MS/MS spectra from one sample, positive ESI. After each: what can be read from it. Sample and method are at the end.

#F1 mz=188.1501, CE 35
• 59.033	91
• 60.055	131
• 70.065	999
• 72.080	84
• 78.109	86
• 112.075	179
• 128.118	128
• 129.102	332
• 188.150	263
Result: Tentatively 2-amino-5-(diaminomethylideneamino)-N-methylpentanamide, CNC(=O)C(N)CCCN=C(N)N (C7H17N5O, [M+H]+). Likely class: Carboxylic acids and derivatives. Estimated probability 0.62. Eluted at 674 s.
Assigned peaks: 70.065: C4H8N+ | 72.080: C4H10N+ | 128.118: C6H14N3+ loss of CH4N2O | 129.102: C6H13N2O+ loss of CH5N3 | 188.150: precursor
Structure candidates for C7H17N5O [M+H]+, most likely first: 62% 2-amino-5-(diaminomethylideneamino)-N-methylpentanamide, CNC(=O)C(N)CCCN=C(N)N | 38% not listed

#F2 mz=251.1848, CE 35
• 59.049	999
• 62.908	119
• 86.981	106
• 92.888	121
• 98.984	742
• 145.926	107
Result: Best ion formula, uncertain: C12H27O5+. This scan alone may not settle the call. Some main peaks are unassigned, so the spectrum may be mixed. Eluted at 676 s.

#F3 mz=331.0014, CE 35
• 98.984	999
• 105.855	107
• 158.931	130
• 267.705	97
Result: Reads as inorganic or metal-containing ion. Estimated probability 0.65. Eluted at 689 s.

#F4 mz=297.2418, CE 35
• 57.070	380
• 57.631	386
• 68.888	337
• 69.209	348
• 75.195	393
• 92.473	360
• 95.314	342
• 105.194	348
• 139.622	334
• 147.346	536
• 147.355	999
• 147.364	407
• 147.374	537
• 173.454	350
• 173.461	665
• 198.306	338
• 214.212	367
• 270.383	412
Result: Best ion formula, uncertain: C18H33O3+. Some main peaks are unassigned, so the spectrum may be mixed. Eluted at 682 s.

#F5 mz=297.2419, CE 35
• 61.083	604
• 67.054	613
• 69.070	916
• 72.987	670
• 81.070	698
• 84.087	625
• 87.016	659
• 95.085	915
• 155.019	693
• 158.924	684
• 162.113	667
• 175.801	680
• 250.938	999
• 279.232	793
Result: The ion is C18H33O3+. Some main peaks are unassigned, so the spectrum may be mixed. Eluted at 685 s.

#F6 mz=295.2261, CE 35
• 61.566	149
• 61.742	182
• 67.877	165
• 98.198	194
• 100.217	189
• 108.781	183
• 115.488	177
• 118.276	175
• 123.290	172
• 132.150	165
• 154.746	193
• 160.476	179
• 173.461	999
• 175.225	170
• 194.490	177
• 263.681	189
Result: Best ion formula, uncertain: C18H31O3+. This scan alone may not settle the call. Some main peaks are unassigned, so the spectrum may be mixed. Eluted at 678 s.

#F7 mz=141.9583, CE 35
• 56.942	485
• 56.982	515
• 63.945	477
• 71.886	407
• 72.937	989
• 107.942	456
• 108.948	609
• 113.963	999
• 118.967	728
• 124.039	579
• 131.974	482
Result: Reads as inorganic or metal-containing ion. Estimated probability 0.65. Eluted at 691 s.

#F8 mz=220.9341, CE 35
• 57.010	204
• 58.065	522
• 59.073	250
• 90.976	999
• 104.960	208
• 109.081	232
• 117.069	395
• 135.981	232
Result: Formula: undetermined. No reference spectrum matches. Eluted at 681 s.

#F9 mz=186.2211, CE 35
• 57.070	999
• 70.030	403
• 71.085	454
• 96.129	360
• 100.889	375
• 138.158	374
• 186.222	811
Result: The ion is C12H28N+. Eluted at 675 s.

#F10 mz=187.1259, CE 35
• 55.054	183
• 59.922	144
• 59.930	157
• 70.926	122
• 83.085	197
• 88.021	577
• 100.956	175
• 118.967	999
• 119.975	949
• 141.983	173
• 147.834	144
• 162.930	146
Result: The ion is C9H19N2S+. This scan alone may not settle the call. Some main peaks are unassigned, so the spectrum may be mixed. Eluted at 693 s.

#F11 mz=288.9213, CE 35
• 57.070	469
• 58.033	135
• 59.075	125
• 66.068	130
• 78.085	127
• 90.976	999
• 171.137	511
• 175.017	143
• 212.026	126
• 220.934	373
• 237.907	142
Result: Formula: undetermined. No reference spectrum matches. Eluted at 690 s.

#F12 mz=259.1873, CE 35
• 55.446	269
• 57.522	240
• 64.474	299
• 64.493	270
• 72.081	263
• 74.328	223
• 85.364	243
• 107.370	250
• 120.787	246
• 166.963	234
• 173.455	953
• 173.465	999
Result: The ion is C10H23N6O2+. This scan alone may not settle the call. Some main peaks are unassigned, so the spectrum may be mixed. Eluted at 673 s.

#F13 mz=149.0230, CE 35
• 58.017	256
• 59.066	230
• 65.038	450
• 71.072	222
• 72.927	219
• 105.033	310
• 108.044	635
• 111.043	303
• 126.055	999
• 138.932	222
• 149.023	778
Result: Best ion formula, uncertain: C8H5O3+. Some main peaks are unassigned, so the spectrum may be mixed. The spectrum may be mixed. Eluted at 671 s.

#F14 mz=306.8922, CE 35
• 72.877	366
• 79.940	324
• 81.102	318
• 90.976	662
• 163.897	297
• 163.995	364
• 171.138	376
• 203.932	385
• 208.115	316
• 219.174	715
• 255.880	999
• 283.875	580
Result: Reads as inorganic or metal-containing ion. Estimated probability 0.65. The spectrum may be mixed. Eluted at 678 s.

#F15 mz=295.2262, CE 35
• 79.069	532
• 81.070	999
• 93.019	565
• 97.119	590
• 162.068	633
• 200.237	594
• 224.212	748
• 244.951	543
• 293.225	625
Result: Best ion formula, uncertain: C18H31O3+. Some main peaks are unassigned, so the spectrum may be mixed. Eluted at 672 s.

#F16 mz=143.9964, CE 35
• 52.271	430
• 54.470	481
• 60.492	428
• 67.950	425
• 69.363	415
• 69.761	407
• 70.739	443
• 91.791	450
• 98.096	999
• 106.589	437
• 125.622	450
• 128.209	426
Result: Reads as inorganic or metal-containing ion. This scan alone may not settle the call. Estimated probability 0.76. Eluted at 684 s.

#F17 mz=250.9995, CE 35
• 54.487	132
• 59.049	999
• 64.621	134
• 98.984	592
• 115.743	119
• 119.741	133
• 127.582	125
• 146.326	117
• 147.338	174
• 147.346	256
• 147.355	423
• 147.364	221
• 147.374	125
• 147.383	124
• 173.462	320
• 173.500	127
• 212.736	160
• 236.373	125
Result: Best ion formula, uncertain: C6H14Cl2O4P+. This scan alone may not settle the call. Some main peaks are unassigned, so the spectrum may be mixed. The spectrum may be mixed. Eluted at 686 s.

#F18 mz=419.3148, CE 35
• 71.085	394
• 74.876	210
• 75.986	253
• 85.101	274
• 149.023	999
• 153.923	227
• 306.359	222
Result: [M+H]+ of C26H42O4; probably Diisononyl phthalate, CC(C)CCCCCCOC(=O)c1ccccc1C(=O)OCCCCCCC(C)C or a near isomer. Likely class: Benzene and substituted derivatives. Estimated probability 0.79. Eluted at 687 s.
Assigned peaks: 71.085: C5H11+ | 85.101: C6H13+ | 149.023: C8H5O3+
Structure candidates for C26H42O4 [M+H]+, most likely first: 20% Diisononyl phthalate, CC(C)CCCCCCOC(=O)c1ccccc1C(=O)OCCCCCCC(C)C | 9% Bis(3,5,5-trimethylhexyl) phthalate, CC(CCOC(=O)c1ccccc1C(=O)OCCC(C)CC(C)(C)C)CC(C)(C)C | 5% bis(2,4-dimethylheptyl) benzene-1,2-dicarboxylate, CCCC(C)CC(C)COC(=O)c1ccccc1C(=O)OCC(C)CC(C)CCC | 4% Dinonyl phthalate, CCCCCCCCCOC(=O)c1ccccc1C(=O)OCCCCCCCCC | 62% not listed

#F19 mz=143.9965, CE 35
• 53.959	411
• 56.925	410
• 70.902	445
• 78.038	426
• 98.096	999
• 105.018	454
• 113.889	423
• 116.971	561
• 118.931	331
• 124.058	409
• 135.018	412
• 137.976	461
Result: Reads as inorganic or metal-containing ion. This scan alone may not settle the call. Estimated probability 0.78. Eluted at 681 s.

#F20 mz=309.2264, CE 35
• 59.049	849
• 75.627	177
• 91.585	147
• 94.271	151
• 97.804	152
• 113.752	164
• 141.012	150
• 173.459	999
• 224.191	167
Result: Tentatively PPG (5), CC(O)COC(C)COC(C)COC(C)COC(C)CO (C15H32O6, [M+H]+). Some main peaks are unassigned, so the spectrum may be mixed. Eluted at 680 s.

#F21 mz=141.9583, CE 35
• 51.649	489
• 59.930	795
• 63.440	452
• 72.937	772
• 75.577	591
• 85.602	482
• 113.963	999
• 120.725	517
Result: Reads as inorganic or metal-containing ion. This scan alone may not settle the call. Estimated probability 0.78. Eluted at 680 s.

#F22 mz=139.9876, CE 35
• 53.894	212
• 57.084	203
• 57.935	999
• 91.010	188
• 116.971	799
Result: Reads as inorganic or metal-containing ion. Estimated probability 0.65. Eluted at 675 s.

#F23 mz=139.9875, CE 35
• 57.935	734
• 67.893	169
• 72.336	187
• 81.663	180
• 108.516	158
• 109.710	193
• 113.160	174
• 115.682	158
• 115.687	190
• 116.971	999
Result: Reads as inorganic or metal-containing ion. This scan alone may not settle the call. Estimated probability 0.78. Eluted at 694 s.

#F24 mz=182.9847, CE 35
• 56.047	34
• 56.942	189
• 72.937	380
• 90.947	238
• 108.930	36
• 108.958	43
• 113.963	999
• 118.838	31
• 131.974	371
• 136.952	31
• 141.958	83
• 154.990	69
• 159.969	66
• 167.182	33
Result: Reads as inorganic or metal-containing ion. Estimated probability 0.80. Eluted at 680 s.

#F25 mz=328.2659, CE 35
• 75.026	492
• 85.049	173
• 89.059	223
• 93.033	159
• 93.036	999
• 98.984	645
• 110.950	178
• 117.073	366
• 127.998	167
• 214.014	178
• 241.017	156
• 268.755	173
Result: Best ion formula, uncertain: C19H38NOS+. This ion alone may not settle the call. Estimated probability 0.77. The spectrum may be mixed. Eluted at 693 s.
Assigned peaks: 75.026: C3H7S+ | 93.033: C6H5O+ | 93.036: C3H9OS+ | 117.073: C6H13S+

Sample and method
Organism: Homo sapiens
Mass spectrometer: Obitrap ID-X Tribrid
Run details: decomposition stage: Skeletonised; time: 872 days post-mortem; clinical group: deceased body donor; material: tibial bone; method: HILIC, positive ESI, metabolomics
Title: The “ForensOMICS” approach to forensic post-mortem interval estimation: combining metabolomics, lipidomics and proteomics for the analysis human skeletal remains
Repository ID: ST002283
